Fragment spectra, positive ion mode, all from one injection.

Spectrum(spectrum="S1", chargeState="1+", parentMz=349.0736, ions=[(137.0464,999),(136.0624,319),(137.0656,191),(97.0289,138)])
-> Tentatively adenosine 5'-monophosphate, Nc1ncnc2c1ncn2C1OC(COP(=O)(O)O)C(O)C1O or a related isomer (C10H14N5O7P, [M+H]+). What was isolated is the M+1 isotope of that ion. (p = 0.57) The spectrum may be mixed. Observed at 71 s. CE 35.

Spectrum(spectrum="S2", parentMz=79.0214, ions=[(63.9983,999),(79.0218,836,"precursor"),(61.0111,206,"C2H5S+ (loss of H2O)"),(62.0189,69),(62.9903,48,"CH3OS+ (loss of CH4)")])
-> Likely Dimethyl sulfoxide, C[S+](C)[O-] or a close isomer (C2H6OS, [M+H]+). (p = 0.87). Observed at 72 s. CE 35.
Candidates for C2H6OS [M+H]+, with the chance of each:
- 45% Dimethyl sulfoxide, C[S+](C)[O-]
- 55% something else

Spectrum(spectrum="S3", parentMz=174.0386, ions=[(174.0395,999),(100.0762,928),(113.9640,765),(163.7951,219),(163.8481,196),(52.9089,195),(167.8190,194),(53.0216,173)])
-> Ion formula C5H5N5NaO+; adduct and structure open. Another ion of the same compound would help confirm this. Much of the strong signal is not assigned to this ion. Observed at 73 s. CE 35.

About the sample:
Species: Vibrio cholerae
Instrument: Thermo Fusion Orbitrap
Run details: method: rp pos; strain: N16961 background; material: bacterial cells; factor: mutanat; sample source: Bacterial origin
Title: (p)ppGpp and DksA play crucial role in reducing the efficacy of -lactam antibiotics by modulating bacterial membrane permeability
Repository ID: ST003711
